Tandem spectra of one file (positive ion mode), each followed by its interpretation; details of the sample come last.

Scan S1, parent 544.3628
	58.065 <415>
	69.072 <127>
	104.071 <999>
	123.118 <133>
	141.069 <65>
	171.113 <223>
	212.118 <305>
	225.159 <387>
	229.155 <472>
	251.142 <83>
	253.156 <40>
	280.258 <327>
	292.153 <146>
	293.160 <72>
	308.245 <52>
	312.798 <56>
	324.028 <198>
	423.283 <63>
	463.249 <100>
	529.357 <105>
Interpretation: Ion formula probably C32H50NO6+. This scan alone may not settle the call. Eluted at 7.8 min.

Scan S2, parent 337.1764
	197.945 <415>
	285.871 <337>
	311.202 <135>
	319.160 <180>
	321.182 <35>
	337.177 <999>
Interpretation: Ion formula probably C20H26NaO3+. This ion alone may not settle the call. Some main peaks are unassigned, so the spectrum may be mixed. Eluted at 7.8 min.

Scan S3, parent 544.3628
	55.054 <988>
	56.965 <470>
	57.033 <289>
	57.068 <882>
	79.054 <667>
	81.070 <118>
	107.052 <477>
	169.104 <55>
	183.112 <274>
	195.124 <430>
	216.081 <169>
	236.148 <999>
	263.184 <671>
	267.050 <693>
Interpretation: Ion formula probably C32H50NO6+. This scan alone may not settle the call. Eluted at 7.8 min.
Chance of each structure for C32H49NO6 [M+H]+: CC(C)C(C)C=CC(C)C1CCC2=C3C(O)C4OC45CC(OC(=O)C(C)(C)N)CCC5(C)C3CCC21C(=O)O (28%); none of these (72%)
Annotated peaks: m/z 263.184 C13H27O5+; m/z 236.148 C10H22NO5+; m/z 216.081 C16H10N+; m/z 195.124 C8H19O5+; m/z 81.070 C6H9+; m/z 79.054 C6H7+; m/z 57.033 C3H5O+; m/z 55.054 C4H7+

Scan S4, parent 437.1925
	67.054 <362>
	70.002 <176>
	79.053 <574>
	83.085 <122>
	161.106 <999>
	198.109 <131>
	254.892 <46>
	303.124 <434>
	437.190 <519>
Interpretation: Ion formula probably C24H30NaO6+. This scan alone may not settle the call. Eluted at 7.8 min.
Chance of each structure for C24H30O6 [M+Na]+: Eplerenone, COC(=O)C1CC2=CC(=O)CCC2(C)C23OC2CC2(C)C(CCC24CCC(=O)O4)C13 (41%); none of these (59%)
Annotated peaks: m/z 437.190 precursor; m/z 303.124 C17H19O5+ (C7H11NaO lost); m/z 83.085 C6H11+; m/z 67.054 C5H7+

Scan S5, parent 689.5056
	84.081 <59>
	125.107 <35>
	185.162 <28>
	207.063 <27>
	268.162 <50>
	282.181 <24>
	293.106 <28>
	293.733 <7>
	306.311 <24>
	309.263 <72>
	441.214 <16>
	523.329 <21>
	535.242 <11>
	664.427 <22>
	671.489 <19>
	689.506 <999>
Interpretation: Small ions: 125.107 C7H13N2+, 84.081 C5H10N+. Commonly read as 84.081 (lysine or pipecolate immonium), though other structures fit. Eluted at 7.9 min.

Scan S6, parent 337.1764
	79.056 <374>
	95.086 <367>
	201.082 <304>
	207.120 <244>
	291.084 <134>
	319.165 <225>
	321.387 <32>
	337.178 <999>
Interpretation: The ion is C20H26NaO3+. This ion alone may not settle the call. Eluted at 7.9 min.

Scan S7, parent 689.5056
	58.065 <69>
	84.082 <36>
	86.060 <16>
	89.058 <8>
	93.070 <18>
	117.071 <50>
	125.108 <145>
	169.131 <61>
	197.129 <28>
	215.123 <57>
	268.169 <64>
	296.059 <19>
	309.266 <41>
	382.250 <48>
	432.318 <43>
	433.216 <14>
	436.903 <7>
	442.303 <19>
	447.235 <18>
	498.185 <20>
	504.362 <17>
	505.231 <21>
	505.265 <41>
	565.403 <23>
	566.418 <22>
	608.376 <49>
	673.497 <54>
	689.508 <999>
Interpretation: Small ions: 117.071 C9H9+, 93.070 C7H9+, 86.060 C4H8NO+, 84.082 C5H10N+, 58.065 C3H8N+. Commonly read as 84.082 (lysine or pipecolate immonium), though other structures fit. Eluted at 7.9 min.

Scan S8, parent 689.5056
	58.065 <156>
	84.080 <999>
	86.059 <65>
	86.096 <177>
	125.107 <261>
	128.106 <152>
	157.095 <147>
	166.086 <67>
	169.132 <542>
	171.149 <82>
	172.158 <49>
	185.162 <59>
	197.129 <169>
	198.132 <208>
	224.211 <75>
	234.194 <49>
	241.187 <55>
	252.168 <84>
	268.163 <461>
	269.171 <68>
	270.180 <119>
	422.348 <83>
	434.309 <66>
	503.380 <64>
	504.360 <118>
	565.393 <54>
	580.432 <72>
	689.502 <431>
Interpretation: Small ions: 125.107 C7H13N2+, 86.096 C5H12N+, 84.080 C5H10N+, 58.065 C3H8N+. Commonly read as 86.096 (leucine or isoleucine immonium), 84.080 (lysine or pipecolate immonium), though other structures fit. Eluted at 7.9 min.

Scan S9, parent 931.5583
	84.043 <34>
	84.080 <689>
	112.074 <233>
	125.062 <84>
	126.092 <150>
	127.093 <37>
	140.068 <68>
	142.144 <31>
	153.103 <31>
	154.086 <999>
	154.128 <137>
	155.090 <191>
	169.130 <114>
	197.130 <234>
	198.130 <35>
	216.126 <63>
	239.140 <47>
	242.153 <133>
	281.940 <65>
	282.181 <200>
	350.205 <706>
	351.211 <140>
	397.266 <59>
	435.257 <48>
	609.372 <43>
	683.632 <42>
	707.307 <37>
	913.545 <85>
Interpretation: Small ions: 154.086 C8H12NO2+, 126.092 C7H12NO+, 84.080 C5H10N+. Commonly read as 84.080 (lysine or pipecolate immonium), though other structures fit. Eluted at 8.0 min.

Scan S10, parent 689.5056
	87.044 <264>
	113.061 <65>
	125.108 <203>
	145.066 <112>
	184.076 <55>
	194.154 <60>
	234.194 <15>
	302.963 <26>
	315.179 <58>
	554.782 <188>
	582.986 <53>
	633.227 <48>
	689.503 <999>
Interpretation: Small ions: 125.108 C7H13N2+, 87.044 C4H7O2+. Eluted at 8.0 min.

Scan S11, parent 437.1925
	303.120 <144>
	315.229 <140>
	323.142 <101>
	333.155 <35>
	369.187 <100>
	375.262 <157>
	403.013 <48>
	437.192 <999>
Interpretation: Ion formula probably C24H30NaO6+. Eluted at 8.0 min.

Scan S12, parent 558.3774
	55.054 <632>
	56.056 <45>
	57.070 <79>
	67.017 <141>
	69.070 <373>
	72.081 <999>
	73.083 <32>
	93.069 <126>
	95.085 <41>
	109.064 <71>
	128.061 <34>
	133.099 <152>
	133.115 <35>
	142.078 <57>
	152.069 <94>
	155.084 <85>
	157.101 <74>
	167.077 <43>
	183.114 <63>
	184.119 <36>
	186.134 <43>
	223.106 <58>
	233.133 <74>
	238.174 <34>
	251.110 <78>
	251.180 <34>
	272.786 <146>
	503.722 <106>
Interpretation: Ion formula probably C33H52NO6+. Eluted at 8.0 min.
Annotated peaks: m/z 233.133 C18H17+; m/z 157.101 C12H13+; m/z 95.085 C7H11+; m/z 72.081 C4H10N+; m/z 69.070 C5H9+; m/z 67.017 C4H3O+; m/z 57.070 C4H9+; m/z 55.054 C4H7+

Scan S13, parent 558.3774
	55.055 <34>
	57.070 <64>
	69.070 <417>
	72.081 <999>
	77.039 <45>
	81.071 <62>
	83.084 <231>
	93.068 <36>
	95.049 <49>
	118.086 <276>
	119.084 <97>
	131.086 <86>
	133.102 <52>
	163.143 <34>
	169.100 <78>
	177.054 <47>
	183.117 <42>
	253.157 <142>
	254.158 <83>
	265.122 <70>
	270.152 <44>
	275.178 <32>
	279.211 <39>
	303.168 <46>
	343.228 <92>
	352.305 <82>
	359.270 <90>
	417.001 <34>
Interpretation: Ion formula probably C33H52NO6+. This scan alone may not settle the call. Eluted at 8.0 min.
Annotated peaks: m/z 343.228 C22H31O3+; m/z 265.122 C18H17O2+; m/z 254.158 C10H24NO6+; m/z 253.157 C18H21O+; m/z 183.117 C14H15+; m/z 177.054 C10H9O3+; m/z 169.100 C13H13+; m/z 133.102 C10H13+; m/z 131.086 C10H11+; m/z 118.086 C5H12NO2+; m/z 95.049 C6H7O+; m/z 83.084 C6H11+; m/z 81.071 C6H9+; m/z 77.039 C6H5+; m/z 72.081 C4H10N+; m/z 69.070 C5H9+; m/z 57.070 C4H9+

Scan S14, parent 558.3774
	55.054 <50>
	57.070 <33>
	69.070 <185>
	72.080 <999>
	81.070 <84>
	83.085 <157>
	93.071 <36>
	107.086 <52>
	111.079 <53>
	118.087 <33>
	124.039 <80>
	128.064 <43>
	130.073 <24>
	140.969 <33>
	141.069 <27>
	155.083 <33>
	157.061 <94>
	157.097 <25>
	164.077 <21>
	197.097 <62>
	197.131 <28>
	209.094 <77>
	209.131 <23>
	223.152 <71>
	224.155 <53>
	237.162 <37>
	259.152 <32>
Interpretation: Ion formula probably C33H52NO6+. This scan alone may not settle the call. Eluted at 8.0 min.
Annotated peaks: m/z 197.097 C14H13O+; m/z 124.039 C6H6NO2+; m/z 107.086 C8H11+; m/z 83.085 C6H11+; m/z 81.070 C6H9+; m/z 72.080 C4H10N+; m/z 69.070 C5H9+; m/z 55.054 C4H7+

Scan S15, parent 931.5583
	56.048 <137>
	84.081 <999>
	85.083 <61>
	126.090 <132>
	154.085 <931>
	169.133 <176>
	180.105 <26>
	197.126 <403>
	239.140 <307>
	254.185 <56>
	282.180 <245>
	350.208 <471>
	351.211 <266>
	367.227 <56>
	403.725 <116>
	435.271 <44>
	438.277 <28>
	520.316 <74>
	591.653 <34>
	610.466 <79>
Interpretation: Small ions: 84.081 C5H10N+, 56.048 C3H6N+. Commonly read as 84.081 (lysine or pipecolate immonium), though other structures fit. Eluted at 8.0 min.

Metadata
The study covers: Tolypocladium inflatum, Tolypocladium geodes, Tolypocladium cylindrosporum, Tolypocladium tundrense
MS platform: 6545 Q-TOF LC/MS
Preparation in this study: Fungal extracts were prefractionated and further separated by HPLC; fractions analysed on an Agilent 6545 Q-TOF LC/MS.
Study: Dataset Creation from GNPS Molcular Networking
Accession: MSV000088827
